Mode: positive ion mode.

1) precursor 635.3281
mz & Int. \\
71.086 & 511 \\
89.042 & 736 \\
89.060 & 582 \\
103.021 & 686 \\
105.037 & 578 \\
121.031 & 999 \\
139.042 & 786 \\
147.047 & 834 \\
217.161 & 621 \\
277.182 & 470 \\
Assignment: Fragments with one fitting formula: 89.060 C4H9O2+, 71.086 C5H11+. tR 16.4 min.

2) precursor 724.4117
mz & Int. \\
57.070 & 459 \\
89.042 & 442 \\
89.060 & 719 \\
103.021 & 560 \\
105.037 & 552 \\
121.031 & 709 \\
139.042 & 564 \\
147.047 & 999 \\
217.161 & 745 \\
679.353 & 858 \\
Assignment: Fragments with one fitting formula: 89.060 C4H9O2+, 57.070 C4H9+. tR 16.4 min.

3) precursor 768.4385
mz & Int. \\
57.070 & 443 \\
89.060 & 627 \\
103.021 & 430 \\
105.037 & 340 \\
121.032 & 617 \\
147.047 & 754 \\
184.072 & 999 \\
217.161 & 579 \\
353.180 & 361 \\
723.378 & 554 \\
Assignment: Fragments with one fitting formula: 89.060 C4H9O2+, 57.070 C4H9+. tR 16.4 min.

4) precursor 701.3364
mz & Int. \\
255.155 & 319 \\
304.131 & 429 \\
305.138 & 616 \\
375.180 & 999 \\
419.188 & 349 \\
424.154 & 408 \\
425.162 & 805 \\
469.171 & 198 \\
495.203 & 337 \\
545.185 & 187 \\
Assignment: Not annotated. tR 16.4 min.

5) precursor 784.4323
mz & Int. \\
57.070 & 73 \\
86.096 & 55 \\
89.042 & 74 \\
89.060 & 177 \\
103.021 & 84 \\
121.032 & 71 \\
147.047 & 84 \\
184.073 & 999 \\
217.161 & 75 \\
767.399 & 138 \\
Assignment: Fragments with one fitting formula: 89.060 C4H9O2+, 86.096 C5H12N+. tR 16.5 min.

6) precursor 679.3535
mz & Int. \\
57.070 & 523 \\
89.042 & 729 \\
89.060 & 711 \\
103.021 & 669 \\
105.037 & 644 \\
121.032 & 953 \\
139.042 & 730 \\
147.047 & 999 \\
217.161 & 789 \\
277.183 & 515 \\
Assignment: Fragments with one fitting formula: 89.060 C4H9O2+. tR 16.5 min.

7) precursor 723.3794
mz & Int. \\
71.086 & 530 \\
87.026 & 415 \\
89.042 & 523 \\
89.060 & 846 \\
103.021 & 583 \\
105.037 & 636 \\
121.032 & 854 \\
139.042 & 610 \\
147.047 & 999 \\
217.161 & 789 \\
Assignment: Fragments with one fitting formula: 89.060 C4H9O2+, 71.086 C5H11+. tR 16.5 min.

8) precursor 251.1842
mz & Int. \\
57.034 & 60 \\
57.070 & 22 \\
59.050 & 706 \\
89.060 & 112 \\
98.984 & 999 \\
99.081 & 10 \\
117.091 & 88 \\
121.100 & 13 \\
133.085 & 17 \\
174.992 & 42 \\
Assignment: The ion is C12H27O5+. Some main peaks are unassigned, so the spectrum may be mixed. tR 16.6 min.

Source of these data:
Species: Planococcus maritimus
MS platform: Q Exactive Plus
Study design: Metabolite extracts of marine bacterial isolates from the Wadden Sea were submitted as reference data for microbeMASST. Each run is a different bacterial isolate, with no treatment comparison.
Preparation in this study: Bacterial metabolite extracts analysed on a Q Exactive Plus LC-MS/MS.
Setting: Wadden Sea isolate
Material: bacterial metabolite extract
Data set: microbeMASST submission MPI Bremen
